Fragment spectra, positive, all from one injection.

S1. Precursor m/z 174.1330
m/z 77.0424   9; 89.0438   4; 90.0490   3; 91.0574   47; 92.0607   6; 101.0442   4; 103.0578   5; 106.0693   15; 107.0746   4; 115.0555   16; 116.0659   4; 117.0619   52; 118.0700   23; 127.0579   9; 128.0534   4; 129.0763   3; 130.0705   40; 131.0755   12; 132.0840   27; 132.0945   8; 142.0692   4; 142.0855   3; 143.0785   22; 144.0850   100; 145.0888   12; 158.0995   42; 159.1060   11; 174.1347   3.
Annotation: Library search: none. No confident formula. Precursor loses C4H8 to 118.0700, C5H8 to 106.0693. Elutes at 7.2 min.

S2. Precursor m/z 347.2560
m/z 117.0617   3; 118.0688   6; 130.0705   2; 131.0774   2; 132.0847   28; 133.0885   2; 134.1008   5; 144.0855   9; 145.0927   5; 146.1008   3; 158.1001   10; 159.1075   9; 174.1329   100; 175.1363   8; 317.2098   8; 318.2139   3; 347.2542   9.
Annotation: Possibly a dimer of the ion at 174.1329. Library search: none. Candidate ion formulas, none certain: C21H35N2S+ 0.09. Elutes at 7.2 min.

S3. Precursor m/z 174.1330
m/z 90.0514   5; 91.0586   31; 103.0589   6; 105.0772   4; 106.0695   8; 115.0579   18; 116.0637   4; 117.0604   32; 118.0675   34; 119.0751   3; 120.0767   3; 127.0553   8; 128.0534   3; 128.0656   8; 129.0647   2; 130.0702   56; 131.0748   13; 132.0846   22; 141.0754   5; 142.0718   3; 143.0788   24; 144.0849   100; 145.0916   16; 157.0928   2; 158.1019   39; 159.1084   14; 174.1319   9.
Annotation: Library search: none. No confident formula. Precursor loses C3H6 to 132.0846, C3H9N to 115.0579. Elutes at 7.2 min.

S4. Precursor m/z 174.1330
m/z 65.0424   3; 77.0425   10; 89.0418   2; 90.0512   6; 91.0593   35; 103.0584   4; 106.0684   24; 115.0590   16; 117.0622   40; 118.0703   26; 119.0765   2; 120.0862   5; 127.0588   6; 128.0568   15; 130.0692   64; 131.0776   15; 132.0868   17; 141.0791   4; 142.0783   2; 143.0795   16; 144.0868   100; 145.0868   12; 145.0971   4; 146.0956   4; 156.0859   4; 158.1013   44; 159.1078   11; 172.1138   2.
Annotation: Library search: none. No confident formula. Precursor loses C3H6 to 132.0868, C4H8 to 118.0703, C3H9N to 115.0590. Elutes at 7.2 min.

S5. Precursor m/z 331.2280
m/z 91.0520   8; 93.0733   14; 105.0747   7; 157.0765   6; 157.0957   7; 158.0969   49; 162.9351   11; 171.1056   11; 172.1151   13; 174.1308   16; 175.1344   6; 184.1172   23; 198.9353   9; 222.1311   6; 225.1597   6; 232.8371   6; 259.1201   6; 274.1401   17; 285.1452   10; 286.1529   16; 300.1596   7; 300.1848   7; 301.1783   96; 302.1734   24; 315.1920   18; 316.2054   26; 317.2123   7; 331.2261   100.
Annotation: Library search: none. No confident formula. Elutes at 7.2 min.

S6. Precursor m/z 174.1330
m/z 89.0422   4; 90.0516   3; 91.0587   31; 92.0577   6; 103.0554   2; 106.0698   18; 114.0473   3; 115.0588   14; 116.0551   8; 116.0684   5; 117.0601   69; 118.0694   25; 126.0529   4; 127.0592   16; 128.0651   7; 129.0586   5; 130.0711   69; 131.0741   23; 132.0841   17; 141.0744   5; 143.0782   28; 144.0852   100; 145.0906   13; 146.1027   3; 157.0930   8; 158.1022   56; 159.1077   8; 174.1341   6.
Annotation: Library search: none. No confident formula. Precursor loses C4H8 to 118.0694, C3H9N to 115.0588, C5H8 to 106.0698. Elutes at 7.2 min.

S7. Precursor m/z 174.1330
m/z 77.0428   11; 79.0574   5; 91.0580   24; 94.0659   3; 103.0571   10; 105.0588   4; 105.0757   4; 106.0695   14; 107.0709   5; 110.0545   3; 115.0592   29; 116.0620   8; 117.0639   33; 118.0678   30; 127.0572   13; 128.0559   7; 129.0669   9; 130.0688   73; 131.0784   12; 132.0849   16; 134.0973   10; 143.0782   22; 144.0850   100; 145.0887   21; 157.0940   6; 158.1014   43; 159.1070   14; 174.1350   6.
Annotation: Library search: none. Candidate ion formulas, none certain: C9H20NS+ 0.31. Precursor loses C3H6 to 132.0849, C3H9N to 115.0592, C5H8 to 106.0695. Elutes at 7.2 min.

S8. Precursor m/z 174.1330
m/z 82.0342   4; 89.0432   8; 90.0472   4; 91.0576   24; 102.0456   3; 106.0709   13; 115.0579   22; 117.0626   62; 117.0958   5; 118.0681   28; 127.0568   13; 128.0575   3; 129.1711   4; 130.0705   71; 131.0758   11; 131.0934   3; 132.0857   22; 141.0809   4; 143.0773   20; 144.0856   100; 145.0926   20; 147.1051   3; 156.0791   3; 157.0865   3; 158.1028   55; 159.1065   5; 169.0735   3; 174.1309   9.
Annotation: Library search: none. No confident formula. Precursor loses C3H6 to 132.0857, C3H9N to 115.0579, C5H8 to 106.0709. Elutes at 7.3 min.

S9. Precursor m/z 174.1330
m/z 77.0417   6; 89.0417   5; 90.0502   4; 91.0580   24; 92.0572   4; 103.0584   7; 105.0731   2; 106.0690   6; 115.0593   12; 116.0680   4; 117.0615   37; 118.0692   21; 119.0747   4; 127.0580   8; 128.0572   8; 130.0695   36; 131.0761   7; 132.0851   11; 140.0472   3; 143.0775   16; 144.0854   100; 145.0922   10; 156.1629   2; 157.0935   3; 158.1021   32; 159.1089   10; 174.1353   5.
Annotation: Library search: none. Candidate ion formulas, none certain: C9H20NS+ 0.35. Precursor loses C3H6 to 132.0851, C4H8 to 118.0692, C3H9N to 115.0593. Elutes at 7.3 min.

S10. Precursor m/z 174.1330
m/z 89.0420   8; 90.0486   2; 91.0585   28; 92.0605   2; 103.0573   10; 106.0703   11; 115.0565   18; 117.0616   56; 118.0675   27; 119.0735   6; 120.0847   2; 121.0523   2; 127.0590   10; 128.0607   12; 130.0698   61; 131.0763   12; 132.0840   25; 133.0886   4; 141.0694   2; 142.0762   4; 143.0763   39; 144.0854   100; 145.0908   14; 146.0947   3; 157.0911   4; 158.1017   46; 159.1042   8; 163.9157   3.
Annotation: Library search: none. Candidate ion formulas, none certain: C9H20NS+ 0.28. Precursor loses C5H8 to 106.0703. Elutes at 7.3 min.

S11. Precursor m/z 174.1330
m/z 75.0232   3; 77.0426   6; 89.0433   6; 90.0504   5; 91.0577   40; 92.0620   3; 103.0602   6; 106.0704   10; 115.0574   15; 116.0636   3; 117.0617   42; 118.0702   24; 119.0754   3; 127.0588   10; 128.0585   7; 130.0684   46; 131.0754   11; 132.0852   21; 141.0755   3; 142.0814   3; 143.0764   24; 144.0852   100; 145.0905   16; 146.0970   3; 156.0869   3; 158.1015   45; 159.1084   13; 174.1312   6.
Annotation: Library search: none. No confident formula. Precursor loses C3H6 to 132.0852, C4H8 to 118.0702, C5H8 to 106.0704. Elutes at 7.3 min.

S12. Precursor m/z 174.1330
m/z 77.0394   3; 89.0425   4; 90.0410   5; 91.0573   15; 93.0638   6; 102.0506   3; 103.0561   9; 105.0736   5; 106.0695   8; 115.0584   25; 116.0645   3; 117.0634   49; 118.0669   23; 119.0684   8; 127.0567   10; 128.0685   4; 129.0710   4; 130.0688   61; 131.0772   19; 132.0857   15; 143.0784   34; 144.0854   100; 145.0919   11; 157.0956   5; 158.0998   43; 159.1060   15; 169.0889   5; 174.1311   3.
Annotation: Ion formula probably C9H20NS+. The call may need more than this one scan. Estimated probability 0.70. Elutes at 7.3 min.
Peak formulas, by exact mass: m/z 91.0573 C4H11S+ (C5H9N lost) | m/z 105.0736 C5H13S+ (C4H7N lost) | m/z 106.0695 C4H12NS+ (C5H8 lost) | m/z 115.0584 C6H11S+ (C3H9N lost) | m/z 130.0688 C6H12NS+ (C3H8 lost) | m/z 132.0857 C6H14NS+ (C3H6 lost) | m/z 144.0854 C7H14NS+ (C2H6 lost) | m/z 174.1311 precursor

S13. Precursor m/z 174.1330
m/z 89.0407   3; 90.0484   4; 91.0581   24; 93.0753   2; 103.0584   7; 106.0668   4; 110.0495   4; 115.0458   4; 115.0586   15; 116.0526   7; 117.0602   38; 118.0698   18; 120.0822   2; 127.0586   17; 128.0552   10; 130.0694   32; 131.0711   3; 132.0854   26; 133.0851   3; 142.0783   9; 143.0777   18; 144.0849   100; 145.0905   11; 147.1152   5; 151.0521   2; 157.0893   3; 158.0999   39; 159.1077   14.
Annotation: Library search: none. No confident formula. Precursor loses C3H6 to 132.0854, C4H8 to 118.0698, C3H9N to 115.0586. Elutes at 7.4 min.

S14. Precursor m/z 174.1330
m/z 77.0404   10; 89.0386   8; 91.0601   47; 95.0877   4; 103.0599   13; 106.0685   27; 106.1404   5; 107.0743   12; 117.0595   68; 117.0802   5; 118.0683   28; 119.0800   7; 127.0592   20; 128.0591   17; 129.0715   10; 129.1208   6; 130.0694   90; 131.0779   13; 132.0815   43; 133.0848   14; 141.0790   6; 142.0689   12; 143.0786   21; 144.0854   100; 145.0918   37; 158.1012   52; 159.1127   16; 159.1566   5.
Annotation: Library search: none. No confident formula. Elutes at 7.4 min.

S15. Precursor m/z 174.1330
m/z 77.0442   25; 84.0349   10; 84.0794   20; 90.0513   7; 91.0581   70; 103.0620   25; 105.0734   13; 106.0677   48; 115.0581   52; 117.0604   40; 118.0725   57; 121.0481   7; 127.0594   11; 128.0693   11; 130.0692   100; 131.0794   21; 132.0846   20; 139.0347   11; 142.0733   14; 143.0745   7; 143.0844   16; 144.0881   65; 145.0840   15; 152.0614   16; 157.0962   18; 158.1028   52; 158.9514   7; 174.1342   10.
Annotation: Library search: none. No confident formula. Precursor loses C3H6 to 132.0846, C3H9N to 115.0581. Elutes at 7.4 min.

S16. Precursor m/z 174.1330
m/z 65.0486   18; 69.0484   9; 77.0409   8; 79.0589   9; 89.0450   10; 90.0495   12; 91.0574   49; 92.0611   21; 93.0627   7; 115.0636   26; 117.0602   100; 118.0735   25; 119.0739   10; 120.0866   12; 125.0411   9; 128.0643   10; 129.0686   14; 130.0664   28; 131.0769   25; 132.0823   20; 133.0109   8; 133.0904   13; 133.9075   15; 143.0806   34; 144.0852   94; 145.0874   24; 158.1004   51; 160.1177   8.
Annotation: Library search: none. No confident formula. Elutes at 7.4 min.

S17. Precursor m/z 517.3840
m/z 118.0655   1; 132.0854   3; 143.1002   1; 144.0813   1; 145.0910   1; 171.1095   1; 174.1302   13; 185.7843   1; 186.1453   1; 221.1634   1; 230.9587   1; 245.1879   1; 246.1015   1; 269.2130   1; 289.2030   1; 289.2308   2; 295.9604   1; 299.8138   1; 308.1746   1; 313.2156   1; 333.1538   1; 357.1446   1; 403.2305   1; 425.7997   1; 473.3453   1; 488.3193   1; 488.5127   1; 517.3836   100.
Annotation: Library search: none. No confident formula. Low-mass fragments fit 144.0813 C10H10N+, 118.0655 C8H8N+. Elutes at 7.4 min.

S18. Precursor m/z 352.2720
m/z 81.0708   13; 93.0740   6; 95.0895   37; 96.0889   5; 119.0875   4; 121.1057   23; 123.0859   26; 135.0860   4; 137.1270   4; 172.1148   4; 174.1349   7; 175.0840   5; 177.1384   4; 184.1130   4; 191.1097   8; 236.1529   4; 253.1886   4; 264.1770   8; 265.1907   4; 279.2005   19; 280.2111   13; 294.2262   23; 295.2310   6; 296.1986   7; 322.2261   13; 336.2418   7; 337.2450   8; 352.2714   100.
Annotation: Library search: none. No confident formula. Low-mass fragments fit 81.0708 C6H9+. Elutes at 7.6 min.

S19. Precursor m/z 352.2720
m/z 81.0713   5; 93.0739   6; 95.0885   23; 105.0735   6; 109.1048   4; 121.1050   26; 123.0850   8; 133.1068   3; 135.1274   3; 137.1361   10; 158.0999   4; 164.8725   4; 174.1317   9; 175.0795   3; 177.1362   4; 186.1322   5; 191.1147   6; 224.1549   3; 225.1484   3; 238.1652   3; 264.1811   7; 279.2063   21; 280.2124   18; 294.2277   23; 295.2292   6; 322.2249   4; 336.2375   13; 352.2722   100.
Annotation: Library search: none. No confident formula. Elutes at 7.6 min.

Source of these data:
Organism or sample type: Rhizoctonia solani
MS platform: Xevo G2 Q-Tof
Preparation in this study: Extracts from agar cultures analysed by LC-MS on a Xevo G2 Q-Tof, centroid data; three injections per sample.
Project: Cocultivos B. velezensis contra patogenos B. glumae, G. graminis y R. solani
Tags: coculture
